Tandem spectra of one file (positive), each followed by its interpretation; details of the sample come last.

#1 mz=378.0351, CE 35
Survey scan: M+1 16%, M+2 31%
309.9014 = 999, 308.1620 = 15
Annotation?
Likely inorganic or metal-containing ion. This scan alone may not settle the call. Observed at 1166 s.

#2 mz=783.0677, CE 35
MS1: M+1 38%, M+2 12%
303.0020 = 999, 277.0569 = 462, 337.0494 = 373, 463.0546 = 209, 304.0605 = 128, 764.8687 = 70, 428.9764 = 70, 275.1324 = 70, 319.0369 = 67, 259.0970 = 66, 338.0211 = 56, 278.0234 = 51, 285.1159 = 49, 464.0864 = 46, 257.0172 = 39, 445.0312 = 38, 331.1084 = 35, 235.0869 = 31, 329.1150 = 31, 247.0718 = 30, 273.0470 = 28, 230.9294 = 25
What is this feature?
Tentative composition C34H23O22+. This scan alone may not settle the call. Observed at 1168 s.

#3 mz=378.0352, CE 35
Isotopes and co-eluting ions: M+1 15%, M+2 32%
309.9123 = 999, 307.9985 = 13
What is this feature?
Likely inorganic or metal-containing ion. This scan alone may not settle the call. Observed at 1176 s.

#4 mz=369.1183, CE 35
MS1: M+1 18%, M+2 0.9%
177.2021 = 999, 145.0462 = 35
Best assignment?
Tentative composition C17H21O9+. This scan alone may not settle the call. Some main peaks are unassigned, so the spectrum may be mixed. Observed at 1155 s.

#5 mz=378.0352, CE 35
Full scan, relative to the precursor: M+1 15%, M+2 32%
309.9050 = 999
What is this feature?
Likely inorganic or metal-containing ion. This scan alone may not settle the call. Observed at 1171 s.

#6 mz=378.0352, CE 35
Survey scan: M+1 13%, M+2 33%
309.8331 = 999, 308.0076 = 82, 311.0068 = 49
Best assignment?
Likely inorganic or metal-containing ion. This scan alone may not settle the call. Observed at 1172 s.

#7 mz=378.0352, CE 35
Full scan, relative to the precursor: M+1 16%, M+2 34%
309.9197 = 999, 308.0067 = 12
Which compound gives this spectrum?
Likely inorganic or metal-containing ion. This scan alone may not settle the call. Observed at 1167 s.

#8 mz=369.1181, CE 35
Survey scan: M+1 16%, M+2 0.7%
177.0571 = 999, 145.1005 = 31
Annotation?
Tentative composition C17H21O9+. This scan alone may not settle the call. Some main peaks are unassigned, so the spectrum may be mixed. Observed at 1157 s.

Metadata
Listed for the study as a whole: Jatropha curcas, blank sample
Mass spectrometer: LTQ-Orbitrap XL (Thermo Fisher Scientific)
Sample: dev stage: stage 4; tissue: fruit; isolate: KDRI2022_SE15_JC0004; organism: Jatropha curcas
Dataset: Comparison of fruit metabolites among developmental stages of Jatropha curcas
